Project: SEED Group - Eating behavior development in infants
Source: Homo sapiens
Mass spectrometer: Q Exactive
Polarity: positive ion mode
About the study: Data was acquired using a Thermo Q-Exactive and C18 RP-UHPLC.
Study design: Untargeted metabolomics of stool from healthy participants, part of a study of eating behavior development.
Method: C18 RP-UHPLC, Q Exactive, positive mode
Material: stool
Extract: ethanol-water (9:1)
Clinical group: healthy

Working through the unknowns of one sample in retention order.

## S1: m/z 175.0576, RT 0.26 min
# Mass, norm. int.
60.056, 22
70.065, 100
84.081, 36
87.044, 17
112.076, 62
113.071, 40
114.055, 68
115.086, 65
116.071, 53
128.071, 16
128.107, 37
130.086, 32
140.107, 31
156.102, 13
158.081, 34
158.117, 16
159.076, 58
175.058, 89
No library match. No confident formula. Small ions: 70.065 C4H8N+.

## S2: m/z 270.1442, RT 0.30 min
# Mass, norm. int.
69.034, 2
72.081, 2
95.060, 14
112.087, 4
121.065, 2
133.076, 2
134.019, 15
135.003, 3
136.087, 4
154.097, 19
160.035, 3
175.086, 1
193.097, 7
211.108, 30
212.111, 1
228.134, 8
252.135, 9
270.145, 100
Ion formula probably C12H20N3O4+. This ion alone may not settle the call. Estimated probability 0.72.
Peak assignments: 270.145 C12H20N3O4+ (precursor); 228.134 C10H18N3O3+; 211.108 C10H15N2O3+; 193.097 C10H13N2O2+; 175.086 C10H11N2O+; 160.035 C4H6N3O4+; 154.097 C7H12N3O+; 136.087 C7H10N3+; 121.065 C8H9O+; 112.087 C5H10N3+; 95.060 C5H7N2+; 72.081 C4H10N+; 69.034 C4H5O+

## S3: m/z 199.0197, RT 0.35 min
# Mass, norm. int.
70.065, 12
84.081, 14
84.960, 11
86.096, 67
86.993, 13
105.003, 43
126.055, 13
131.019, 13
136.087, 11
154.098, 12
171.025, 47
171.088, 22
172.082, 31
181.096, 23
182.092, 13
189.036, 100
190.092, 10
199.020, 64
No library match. No confident formula. Losses from the precursor: CO to 171.025.

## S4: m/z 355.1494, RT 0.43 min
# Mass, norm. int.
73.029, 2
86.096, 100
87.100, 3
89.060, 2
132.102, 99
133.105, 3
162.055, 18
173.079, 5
Ion formula probably C16H23N2O7+. Estimated probability 0.52.
Peak assignments: 162.055 C9H8NO2+; 132.102 C6H14NO2+; 86.096 C5H12N+

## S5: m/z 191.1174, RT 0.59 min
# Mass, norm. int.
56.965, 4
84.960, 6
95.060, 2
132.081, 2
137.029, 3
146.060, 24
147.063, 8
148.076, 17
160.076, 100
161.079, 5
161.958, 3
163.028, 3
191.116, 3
[M+H]+ of C11H14N2O, probably N-Methylserotonin, CNCCc1c[nH]c2ccc(O)cc12. Class: Indoles and derivatives. Estimated probability 0.74.
Peak assignments: 191.116 C11H15N2O+ (precursor); 160.076 C10H10NO+; 148.076 C9H10NO+; 146.060 C9H8NO+
Ranked candidates for C11H14N2O [M+H]+: N-Methylserotonin, CNCCc1c[nH]c2ccc(O)cc12 74%; something else 26%

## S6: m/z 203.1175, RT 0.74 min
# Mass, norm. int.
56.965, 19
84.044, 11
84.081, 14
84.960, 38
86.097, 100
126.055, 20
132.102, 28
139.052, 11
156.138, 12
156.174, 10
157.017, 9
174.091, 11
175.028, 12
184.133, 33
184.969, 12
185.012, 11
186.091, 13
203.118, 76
Ion formula probably C12H15N2O+.

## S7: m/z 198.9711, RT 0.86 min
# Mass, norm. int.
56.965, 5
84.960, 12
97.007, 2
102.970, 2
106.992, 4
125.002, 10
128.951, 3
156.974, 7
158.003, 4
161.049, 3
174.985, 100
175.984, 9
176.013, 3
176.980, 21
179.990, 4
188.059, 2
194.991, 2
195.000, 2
Likely inorganic or metal-containing ion. This scan alone may not settle the call. Estimated probability 0.78.

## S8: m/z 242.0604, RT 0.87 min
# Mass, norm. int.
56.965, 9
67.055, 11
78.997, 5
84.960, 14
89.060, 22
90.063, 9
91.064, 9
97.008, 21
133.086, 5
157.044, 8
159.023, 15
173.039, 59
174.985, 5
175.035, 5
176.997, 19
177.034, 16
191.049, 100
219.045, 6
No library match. No confident formula. Small ions: 89.060 C4H9O2+, 67.055 C5H7+.

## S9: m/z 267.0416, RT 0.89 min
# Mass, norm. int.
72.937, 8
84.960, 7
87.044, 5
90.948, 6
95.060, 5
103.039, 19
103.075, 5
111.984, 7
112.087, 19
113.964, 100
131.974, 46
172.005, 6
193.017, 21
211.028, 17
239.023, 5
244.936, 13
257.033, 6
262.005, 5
Reads as iron adduct ion (FeC10H15N2O3+). Estimated probability 0.91.

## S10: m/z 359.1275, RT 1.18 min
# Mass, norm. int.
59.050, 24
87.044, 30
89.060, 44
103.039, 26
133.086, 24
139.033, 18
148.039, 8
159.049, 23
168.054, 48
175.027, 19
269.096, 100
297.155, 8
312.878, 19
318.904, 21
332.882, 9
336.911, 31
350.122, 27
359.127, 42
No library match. No confident formula. Small ions: 103.039 C4H7O3+, 89.060 C4H9O2+, 87.044 C4H7O2+, 59.050 C3H7O+.

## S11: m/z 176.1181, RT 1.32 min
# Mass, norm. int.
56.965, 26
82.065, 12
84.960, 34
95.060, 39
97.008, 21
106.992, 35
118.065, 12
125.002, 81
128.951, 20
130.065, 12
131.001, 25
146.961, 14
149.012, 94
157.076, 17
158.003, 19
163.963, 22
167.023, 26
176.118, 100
Ion formula probably C10H14N3+. Much of the strong signal is not assigned to this ion.

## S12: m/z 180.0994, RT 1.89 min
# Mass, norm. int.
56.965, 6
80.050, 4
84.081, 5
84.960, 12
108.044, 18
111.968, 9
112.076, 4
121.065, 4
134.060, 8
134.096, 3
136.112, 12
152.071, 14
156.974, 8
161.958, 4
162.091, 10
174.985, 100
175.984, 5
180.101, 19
Ion formula probably C8H15NNaO2+. This ion alone may not settle the call. Much of the strong signal is not assigned to this ion.

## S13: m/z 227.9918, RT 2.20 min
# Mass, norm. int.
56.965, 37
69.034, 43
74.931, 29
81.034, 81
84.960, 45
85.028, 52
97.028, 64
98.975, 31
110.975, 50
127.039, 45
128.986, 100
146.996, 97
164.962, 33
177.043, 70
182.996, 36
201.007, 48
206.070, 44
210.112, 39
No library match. No confident formula.

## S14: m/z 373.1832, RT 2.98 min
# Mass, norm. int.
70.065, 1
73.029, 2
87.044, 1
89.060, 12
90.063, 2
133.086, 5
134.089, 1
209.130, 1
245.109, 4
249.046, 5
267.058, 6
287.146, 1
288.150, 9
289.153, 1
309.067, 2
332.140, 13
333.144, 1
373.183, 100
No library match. No confident formula. Small ions: 89.060 C4H9O2+, 87.044 C4H7O2+, 73.029 C3H5O2+, 70.065 C4H8N+.

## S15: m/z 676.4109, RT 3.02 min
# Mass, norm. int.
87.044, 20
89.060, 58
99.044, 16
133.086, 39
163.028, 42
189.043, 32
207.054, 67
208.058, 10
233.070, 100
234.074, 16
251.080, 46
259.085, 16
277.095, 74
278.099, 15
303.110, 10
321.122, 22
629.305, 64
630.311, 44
Ion formula probably C30H62NO15+. This ion alone may not settle the call.

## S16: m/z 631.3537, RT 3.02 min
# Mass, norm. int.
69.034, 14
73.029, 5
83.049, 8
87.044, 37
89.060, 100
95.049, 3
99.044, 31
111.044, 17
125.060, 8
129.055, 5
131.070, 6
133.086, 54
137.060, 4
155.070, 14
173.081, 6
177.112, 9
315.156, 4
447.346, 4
Ion C28H55O15+, likely [M+H]+ of C28H54O15; structure open. Estimated probability 0.86.
Peak assignments: 177.112 C8H17O4+; 173.081 C8H13O4+; 155.070 C8H11O3+; 131.070 C6H11O3+; 129.055 C6H9O3+; 125.060 C7H9O2+; 111.044 C6H7O2+; 99.044 C5H7O2+; 89.060 C4H9O2+; 87.044 C4H7O2+; 83.049 C5H7O+; 73.029 C3H5O2+; 69.034 C4H5O+
Ranked candidates for C28H54O15 [M+H]+: OCCOCCOCCOCCOCCOCCOC1COC2C(OCCOCCOCCOCCOCCO)COC12 (in silico) 17%; something else 83%

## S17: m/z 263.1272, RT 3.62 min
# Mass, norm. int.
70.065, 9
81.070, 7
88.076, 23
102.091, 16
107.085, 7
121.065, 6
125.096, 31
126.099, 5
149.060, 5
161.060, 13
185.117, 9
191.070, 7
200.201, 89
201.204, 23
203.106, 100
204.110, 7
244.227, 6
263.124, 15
Ion formula C15H19O4+; adduct and structure open.

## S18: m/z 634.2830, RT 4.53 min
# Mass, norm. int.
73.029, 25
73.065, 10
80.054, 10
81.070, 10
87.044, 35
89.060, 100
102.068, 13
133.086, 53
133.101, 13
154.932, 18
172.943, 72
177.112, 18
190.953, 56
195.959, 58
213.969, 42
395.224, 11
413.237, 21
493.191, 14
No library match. No confident formula. Small ions: 89.060 C4H9O2+, 87.044 C4H7O2+, 81.070 C6H9+, 73.065 C4H9O+, 73.029 C3H5O2+.

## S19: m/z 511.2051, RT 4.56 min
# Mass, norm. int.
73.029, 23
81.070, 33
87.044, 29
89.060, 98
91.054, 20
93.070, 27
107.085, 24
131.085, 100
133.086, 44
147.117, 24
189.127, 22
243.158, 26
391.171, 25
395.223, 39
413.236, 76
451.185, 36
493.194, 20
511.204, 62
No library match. No confident formula. Losses from the precursor: H2O to 493.194, C2H4O2 to 451.185. Small ions: 147.117 C11H15+, 131.085 C10H11+, 107.085 C8H11+, 93.070 C7H9+, 91.054 C7H7+, 89.060 C4H9O2+, 87.044 C4H7O2+, 81.070 C6H9+, 73.029 C3H5O2+.

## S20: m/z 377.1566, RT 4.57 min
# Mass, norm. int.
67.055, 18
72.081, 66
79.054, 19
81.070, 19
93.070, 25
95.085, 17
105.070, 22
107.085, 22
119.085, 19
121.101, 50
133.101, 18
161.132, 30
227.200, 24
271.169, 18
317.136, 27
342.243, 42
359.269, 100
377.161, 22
Ion C18H26NaO7+, likely [M+Na]+ of C18H26O7; structure open. This scan alone may not settle the call. Estimated probability 0.93.
Peak assignments: 377.161 C18H26NaO7+ (precursor); 317.136 C16H22NaO5+; 161.132 C12H17+; 121.101 C9H13+; 119.085 C9H11+; 107.085 C8H11+; 105.070 C8H9+; 95.085 C7H11+; 93.070 C7H9+; 81.070 C6H9+; 79.054 C6H7+; 67.055 C5H7+
Ranked candidates for C18H26O7 [M+Na]+: CC(=O)OCC(OC(C)=O)C(OC(C)=O)C1CC(C)=C(C)CC1C=O 29%; COC(=O)C=CCCCCC1C(OC(C)=O)CC(OC(C)=O)C1C=O 3%; COC(=O)CC=C(C)C(C)C1C=CC(OC(C)=O)C(COC(C)=O)O1 3%; something else 65%

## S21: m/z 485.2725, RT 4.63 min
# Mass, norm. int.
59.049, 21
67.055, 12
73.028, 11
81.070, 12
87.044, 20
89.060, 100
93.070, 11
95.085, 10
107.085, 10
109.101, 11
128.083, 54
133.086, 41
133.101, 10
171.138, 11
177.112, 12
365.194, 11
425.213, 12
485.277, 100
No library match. Tentative formulas, best first: C23H42NaO9+ 0.09. Small ions: 171.138 C10H19O2+, 109.101 C8H13+, 107.085 C8H11+, 95.085 C7H11+, 93.070 C7H9+, 89.060 C4H9O2+, 87.044 C4H7O2+, 81.070 C6H9+, 73.028 C3H5O2+, 67.055 C5H7+, 59.049 C3H7O+.

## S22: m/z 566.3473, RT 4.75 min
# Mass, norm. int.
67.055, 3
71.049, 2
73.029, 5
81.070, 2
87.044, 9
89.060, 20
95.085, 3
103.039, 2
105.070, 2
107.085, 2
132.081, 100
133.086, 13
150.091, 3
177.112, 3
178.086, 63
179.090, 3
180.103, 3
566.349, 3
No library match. No confident formula. Small ions: 132.081 C9H10N+, 89.060 C4H9O2+, 87.044 C4H7O2+.

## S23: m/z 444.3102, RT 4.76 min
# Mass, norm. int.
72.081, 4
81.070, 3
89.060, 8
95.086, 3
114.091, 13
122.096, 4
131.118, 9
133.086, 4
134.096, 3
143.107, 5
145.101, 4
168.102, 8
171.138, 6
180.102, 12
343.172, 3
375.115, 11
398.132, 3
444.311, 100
Ion formula probably C27H42NO4+. Estimated probability 0.63.
Peak assignments: 444.311 C27H42NO4+ (precursor); 180.102 C10H14NO2+; 171.138 C10H19O2+; 168.102 C9H14NO2+; 145.101 C11H13+; 143.107 C8H15O2+; 134.096 C9H12N+; 122.096 C8H12N+; 114.091 C6H12NO+; 95.086 C7H11+; 81.070 C6H9+; 72.081 C4H10N+

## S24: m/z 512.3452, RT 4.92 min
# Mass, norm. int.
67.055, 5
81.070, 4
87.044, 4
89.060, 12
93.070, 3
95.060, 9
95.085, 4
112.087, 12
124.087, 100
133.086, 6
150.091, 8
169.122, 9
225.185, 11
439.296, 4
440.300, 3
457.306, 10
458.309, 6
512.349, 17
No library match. No confident formula. Small ions: 169.122 C10H17O2+, 150.091 C9H12NO+, 124.087 C6H10N3+, 112.087 C5H10N3+, 95.060 C5H7N2+, 89.060 C4H9O2+.

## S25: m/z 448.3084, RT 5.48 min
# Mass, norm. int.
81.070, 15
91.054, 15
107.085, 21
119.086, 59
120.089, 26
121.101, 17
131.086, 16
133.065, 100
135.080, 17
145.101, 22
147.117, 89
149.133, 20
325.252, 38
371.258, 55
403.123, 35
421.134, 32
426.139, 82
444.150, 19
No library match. No confident formula. Small ions: 149.133 C11H17+, 147.117 C11H15+, 145.101 C11H13+, 135.080 C9H11O+, 131.086 C10H11+, 121.101 C9H13+, 119.086 C9H11+, 107.085 C8H11+, 91.054 C7H7+, 81.070 C6H9+.
